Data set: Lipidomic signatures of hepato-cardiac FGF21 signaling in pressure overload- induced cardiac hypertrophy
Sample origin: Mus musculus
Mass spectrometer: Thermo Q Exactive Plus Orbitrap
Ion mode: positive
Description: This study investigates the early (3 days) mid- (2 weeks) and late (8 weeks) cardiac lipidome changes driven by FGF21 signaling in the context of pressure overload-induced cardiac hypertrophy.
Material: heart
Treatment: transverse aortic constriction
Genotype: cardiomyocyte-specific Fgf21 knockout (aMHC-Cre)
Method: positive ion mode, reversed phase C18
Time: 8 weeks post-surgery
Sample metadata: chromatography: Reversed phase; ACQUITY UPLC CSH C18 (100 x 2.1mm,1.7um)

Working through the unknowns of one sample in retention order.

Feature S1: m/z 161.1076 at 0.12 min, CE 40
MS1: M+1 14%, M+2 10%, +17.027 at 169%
strong (>30%): 161.107 [precursor]
medium (5-30%): 102.092 143.127 146.084 [C9H10N2+•]
weak (<5%): 58.066 [C3H8N+] 59.069 72.045 84.082 [C5H10N+ (loss of C5H3N)] 85.085 89.072 107.074 [C7H9N+•] 120.081 132.081 133.076 [C8H9N2+ (loss of C2H4)] 134.097 144.081 [C10H10N+ (loss of NH3)] 145.076 [C9H9N2+ (loss of CH4)] 145.086 146.093 159.092
Best ion formula, uncertain: C10H13N2+. The call may need more than this one scan. (p = 0.72).
Structure candidates for C10H12N2 [M+H]+, most likely first: Anatabine, C1=CCC(c2cccnc2)NC1: 0.11 | Tryptamine, NCCc1c[nH]c2ccccc12: 0.03 | none of these: 0.86

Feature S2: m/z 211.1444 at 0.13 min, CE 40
strong (>30%): 58.066 [C3H8N+] 70.066 [C4H8N+] 84.082 [C5H10N+] 110.097 [C7H12N+] 111.081 [C7H11O+] 124.112 [C8H14N+ (loss of C3H5NO2)] 125.097 [C8H13O+ (loss of C3H6N2O)] 150.128 [C10H16N+ (loss of CH3NO2)] 154.123 [C9H16NO+ (loss of C2H3NO)] 168.138 [C10H18NO+ (loss of HNCO)] 193.170 194.154 211.144 [precursor]
medium (5-30%): 56.050 [C3H6N+] 72.082 [C4H10N+] 96.081 [C6H10N+] 98.097 [C6H12N+] 107.086 [C8H11+] 108.081 [C7H10N+] 122.097 135.092 136.112 [C9H14N+ (loss of C2H5NO2)] 138.092 [C8H12NO+ (loss of C3H7NO)] 140.107 [C8H14NO+ (loss of C3H5NO)] 142.123 [C8H16NO+ (loss of C3H3NO)] 151.112 [C10H15O+ (loss of CH4N2O)] 154.142 193.134 [C11H17N2O+ (loss of H2O)]
Ion C11H19N2O2+, likely [M+H]+ of C11H18N2O2; structure open. (p = 0.82) The spectrum may be mixed.

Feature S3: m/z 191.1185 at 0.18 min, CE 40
strong (>30%): 134.097
medium (5-30%): 148.112 [C10H14N+ (loss of HNCO)] 174.128
weak (<5%): 159.104
Best ion formula, uncertain: C11H15N2O+. (p = 0.73) The spectrum may be mixed.

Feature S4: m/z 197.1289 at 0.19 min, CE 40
strong (>30%): 58.066 [C3H8N+] 70.066 [C4H8N+] 72.082 [C4H10N+] 84.082 [C5H10N+] 110.097 [C7H12N+ (loss of C3H5NO2)] 111.081 [C7H11O+ (loss of C3H6N2O)] 125.096 [C8H13O+ (loss of C2H4N2O)] 126.092 [C7H12NO+ (loss of C3H5NO)] 136.112 [C9H14N+ (loss of CH3NO2)] 140.107 [C8H14NO+ (loss of C2H3NO)] 154.123 [C9H16NO+ (loss of HNCO)] 179.154 180.138 197.128 [precursor]
medium (5-30%): 56.050 [C3H6N+] 82.066 [C5H8N+] 96.081 [C6H10N+] 99.092 [C5H11N2+ (loss of C5H6O2)] 108.081 [C7H10N+ (loss of C3H7NO2)] 109.102 [C8H13+ (loss of C2H4N2O2)] 110.061 [C6H8NO+ (loss of C4H9NO)] 112.076 [C6H10NO+ (loss of C4H7NO)] 122.097 124.112 [C8H14N+ (loss of C2H3NO2)] 137.096 [C9H13O+ (loss of CH4N2O)] 142.123 [C8H16NO+ (loss of C2HNO)] 150.128 180.174
Ion C10H17N2O2+, likely [M+H]+ of C10H16N2O2; structure open. (p = 0.74) The spectrum may be mixed.

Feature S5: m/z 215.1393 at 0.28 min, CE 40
strong (>30%): 58.066 [C3H8N+] 84.082 [C5H10N+] 86.097 [C5H12N+] 99.081 [C6H11O+] 155.118 173.129 [C8H17N2O2+ (loss of C2H2O)] 215.139 [precursor]
medium (5-30%): 56.051 [C3H6N+] 59.070 70.066 [C4H8N+] 72.082 [C4H10N+] 74.025 [C2H4NO2+] 85.066 [C5H9O+] 98.097 [C6H12N+] 100.076 [C5H10NO+] 101.060 [C5H9O2+] 110.097 [C7H12N+] 114.092 [C6H12NO+] 116.071 [C5H10NO2+ (loss of C5H9NO)] 124.112 [C8H14N+ (loss of C2H5NO3)] 126.092 [C7H12NO+ (loss of C3H7NO2)] 141.115 141.128 [C9H17O+ (loss of CH2N2O2)] 142.123 [C8H16NO+ (loss of C2H3NO2)] 155.082 [C7H11N2O2+ (loss of C3H8O)] 156.102 [C8H14NO2+ (loss of C2H5NO)] 197.129 [C10H17N2O2+ (loss of H2O)] 197.175
Ion C10H19N2O3+, likely [M+H]+ of C10H18N2O3; structure open. (p = 0.87) The spectrum may be mixed.

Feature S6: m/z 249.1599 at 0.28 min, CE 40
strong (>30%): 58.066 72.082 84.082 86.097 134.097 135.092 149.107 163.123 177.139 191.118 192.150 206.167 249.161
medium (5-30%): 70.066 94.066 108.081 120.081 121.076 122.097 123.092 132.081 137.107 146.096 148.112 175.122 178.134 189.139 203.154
Fragments with one fitting formula: 149.107 C9H13N2+, 137.107 C8H13N2+, 132.081 C9H10N+, 123.092 C7H11N2+, 121.076 C7H9N2+, 108.081 C7H10N+, 94.066 C6H8N+, 86.097 C5H12N+, 84.082 C5H10N+, 72.082 C4H10N+, 70.066 C4H8N+, 58.066 C3H8N+. Possible markers: 86.097 (leucine or isoleucine immonium), 84.082 (lysine or pipecolate immonium), 70.066 (proline immonium). The spectrum may be mixed.

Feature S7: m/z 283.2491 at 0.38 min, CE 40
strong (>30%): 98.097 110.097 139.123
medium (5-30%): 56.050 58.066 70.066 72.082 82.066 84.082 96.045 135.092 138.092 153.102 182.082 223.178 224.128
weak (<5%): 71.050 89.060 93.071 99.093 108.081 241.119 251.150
Formula candidates: C15H31N4O+ 0.22. Fragments with one fitting formula: 139.123 C8H15N2+, 110.097 C7H12N+, 98.097 C6H12N+, 96.045 C5H6NO+, 84.082 C5H10N+, 82.066 C5H8N+, 72.082 C4H10N+, 70.066 C4H8N+, 58.066 C3H8N+, 56.050 C3H6N+. The spectrum may be mixed.

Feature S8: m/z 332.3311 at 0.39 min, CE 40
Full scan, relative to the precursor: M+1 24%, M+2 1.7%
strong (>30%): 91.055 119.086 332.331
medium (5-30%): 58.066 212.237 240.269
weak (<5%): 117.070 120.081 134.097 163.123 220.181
Formula candidates: C23H42N+ 0.80. Assuming C23H42N+: fragment formulas: 119.086 C9H11+, 117.070 C9H9+, 91.055 C7H7+, 58.066 C3H8N+.

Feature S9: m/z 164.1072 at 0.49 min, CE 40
strong (>30%): 164.107 [precursor]
medium (5-30%): 56.050 [C3H6N+] 94.066 [C6H8N+ (loss of C4H6O)] 106.066 [C7H8N+ (loss of C3H6O)] 107.061 107.073 [C7H9N+•] 108.081 [C7H10N+ (loss of C3H4O)] 119.086 [C9H11+ (loss of CH3NO)] 120.081 121.089 [C8H11N+•] 122.071 122.097 135.092 135.101 136.076 [C8H10NO+ (loss of C2H4)] 136.112 [C9H14N+ (loss of CO)] 146.096 [C10H12N+ (loss of H2O)] 147.091 149.083 [C9H11NO+•]
weak (<5%): 58.066 [C3H8N+] 80.050 [C5H6N+ (loss of C5H8O)] 82.066 [C5H8N+ (loss of C5H6O)] 102.056 104.071 121.084 122.061 [C7H8NO+ (loss of C3H6)] 131.073 [C9H9N+•] 149.105
Composition C10H14NO+; not identified further. (p = 0.92) The spectrum may be mixed.

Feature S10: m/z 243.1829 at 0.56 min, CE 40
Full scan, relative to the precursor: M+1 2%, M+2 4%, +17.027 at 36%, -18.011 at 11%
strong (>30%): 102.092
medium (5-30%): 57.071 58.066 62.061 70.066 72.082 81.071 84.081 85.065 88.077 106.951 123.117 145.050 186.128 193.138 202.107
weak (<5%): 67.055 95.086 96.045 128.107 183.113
Fragments with one fitting formula: 123.117 C9H15+, 102.092 C5H12NO+, 88.077 C4H10NO+, 84.081 C5H10N+, 81.071 C6H9+, 72.082 C4H10N+, 70.066 C4H8N+, 62.061 C2H8NO+, 58.066 C3H8N+, 57.071 C4H9+. Possible markers: 84.081 (lysine or pipecolate immonium), 70.066 (proline immonium).

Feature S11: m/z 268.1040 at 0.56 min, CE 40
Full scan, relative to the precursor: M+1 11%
strong (>30%): 136.062 [C5H6N5+]
medium (5-30%): 84.082 [C5H10N+] 268.104 [precursor]
weak (<5%): 58.066 [C3H8N+] 178.122
Tentatively Adenosine, Nc1ncnc2c1ncn2C1OC(CO)C(O)C1O (C10H13N5O4, [M+H]+). (p = 0.50).
Structure candidates for C10H13N5O4 [M+H]+, most likely first: Adenosine, Nc1ncnc2c1ncn2C1OC(CO)C(O)C1O: 0.50 | none of these: 0.50

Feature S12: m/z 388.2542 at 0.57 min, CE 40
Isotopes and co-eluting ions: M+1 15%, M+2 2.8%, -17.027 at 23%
strong (>30%): 89.060 [C4H9O2+] 133.086 [C6H13O3+] 371.227
medium (5-30%): 58.066 60.082 91.055 [C7H7+] 115.056 116.107 119.086 [C9H11+] 159.083 177.112 [C8H17O4+] 283.174 296.331
weak (<5%): 87.045 [C4H7O2+] 102.092 221.139
Likely Octaethylene glycol, OCCOCCOCCOCCOCCOCCOCCOCCO (C16H34O9, [M+NH4]+). Class: Organooxygen compounds. (p = 0.87).
Structure candidates for C16H34O9 [M+NH4]+, most likely first: Octaethylene glycol, OCCOCCOCCOCCOCCOCCOCCOCCO: 0.87 | none of these: 0.13

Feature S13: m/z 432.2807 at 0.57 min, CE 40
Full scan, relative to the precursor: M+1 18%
strong (>30%): 89.060 [C4H9O2+] 133.086 [C6H13O3+]
medium (5-30%): 58.066 60.082 69.960 87.045 [C4H7O2+] 115.056 159.082 [C11H11O+] 177.113 [C8H17O4+] 203.108 [C13H15O2+] 415.253
weak (<5%): 116.108 374.326
Likely Nonaethylene glycol, OCCOCCOCCOCCOCCOCCOCCOCCOCCO (C18H38O10, [M+NH4]+). Class: Organooxygen compounds. (p = 0.85).
Structure candidates for C18H38O10 [M+NH4]+, most likely first: Nonaethylene glycol, OCCOCCOCCOCCOCCOCCOCCOCCOCCO: 0.85 | none of these: 0.15

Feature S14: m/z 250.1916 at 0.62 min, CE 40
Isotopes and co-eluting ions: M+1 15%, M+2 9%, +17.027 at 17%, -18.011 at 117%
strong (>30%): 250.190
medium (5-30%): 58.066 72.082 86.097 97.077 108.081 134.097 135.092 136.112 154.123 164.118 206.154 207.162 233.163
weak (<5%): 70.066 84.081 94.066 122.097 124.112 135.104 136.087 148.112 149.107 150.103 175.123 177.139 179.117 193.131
Fragments with one fitting formula: 150.103 C8H12N3+, 136.112 C9H14N+, 136.087 C7H10N3+, 124.112 C8H14N+, 108.081 C7H10N+, 97.077 C5H9N2+, 94.066 C6H8N+, 86.097 C5H12N+, 84.081 C5H10N+, 72.082 C4H10N+, 70.066 C4H8N+, 58.066 C3H8N+. Possible markers: 86.097 (leucine or isoleucine immonium), 84.081 (lysine or pipecolate immonium), 70.066 (proline immonium).

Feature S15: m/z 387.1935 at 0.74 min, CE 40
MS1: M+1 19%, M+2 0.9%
strong (>30%): 175.016 331.130 [C17H19N2O5+ (loss of C4H8)]
medium (5-30%): 57.071 [C4H9+] 71.050 [C4H7O+] 83.050 [C5H7O+] 231.078 [C12H11N2O3+] 275.068 [C13H11N2O5+] 387.193 [precursor]
weak (<5%): 101.060 [C5H9O2+] 227.047 [C12H7N2O3+]
Best ion formula, uncertain: C21H27N2O5+. (p = 0.75)

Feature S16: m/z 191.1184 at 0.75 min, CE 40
strong (>30%): 134.097
medium (5-30%): 148.112 [C10H14N+ (loss of HNCO)] 174.128
weak (<5%): 159.104 191.118 [precursor]
Best ion formula, uncertain: C11H15N2O+. (p = 0.73) The spectrum may be mixed.

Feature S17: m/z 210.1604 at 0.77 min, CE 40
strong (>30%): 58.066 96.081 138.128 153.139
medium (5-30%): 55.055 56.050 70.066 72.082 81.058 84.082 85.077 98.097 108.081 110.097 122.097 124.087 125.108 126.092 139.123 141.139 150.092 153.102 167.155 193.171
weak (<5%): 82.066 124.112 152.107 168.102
Formula candidates: C11H20N3O+ 0.83. Top candidate: [M+H]+ of C11H19N3O. Assuming C11H20N3O+: fragments: 167.155 C10H19N2+, 153.139 C9H17N2+, 152.107 C9H14NO+, 150.092 C9H12NO+, 141.139 C8H17N2+, 139.123 C8H15N2+, 138.128 C9H16N+, 126.092 C7H12NO+, 125.108 C7H13N2+, 124.112 C8H14N+, 124.087 C6H10N3+, 110.097 C7H12N+, 108.081 C7H10N+, 98.097 C6H12N+, 96.081 C6H10N+, 85.077 C4H9N2+, 84.082 C5H10N+, 82.066 C5H8N+, 72.082 C4H10N+, 70.066 C4H8N+, 58.066 C3H8N+, 56.050 C3H6N+, 55.055 C4H7+. The spectrum may be mixed.

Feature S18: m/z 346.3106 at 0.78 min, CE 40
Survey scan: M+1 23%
strong (>30%): 58.066 [C3H8N+] 105.070 [C8H9+] 133.065 [C9H9O+] 346.311 [precursor]
medium (5-30%): 212.237
weak (<5%): 91.055 [C7H7+]
Ion C23H40NO+, likely [M]+ of C23H40NO; structure open. Class: Benzene and substituted derivatives. (p = 0.86).
Structure candidates for C23H40NO [M]+, most likely first: CCCCCCCCCCCC[N+](C)(C)Cc1ccc(C(C)=O)cc1 (in silico): 0.20 | dodecyl-dimethyl-[(2R)-1-oxo-1-phenylpropan-2-yl]azanium, CCCCCCCCCCCC[N+](C)(C)C(C)C(=O)c1ccccc1: 0.03 | none of these: 0.77

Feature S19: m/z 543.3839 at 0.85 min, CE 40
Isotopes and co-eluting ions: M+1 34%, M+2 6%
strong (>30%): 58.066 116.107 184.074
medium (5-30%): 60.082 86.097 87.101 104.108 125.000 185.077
Fragments with one fitting formula: 104.108 C5H14NO+, 86.097 C5H12N+, 60.082 C3H10N+, 58.066 C3H8N+.
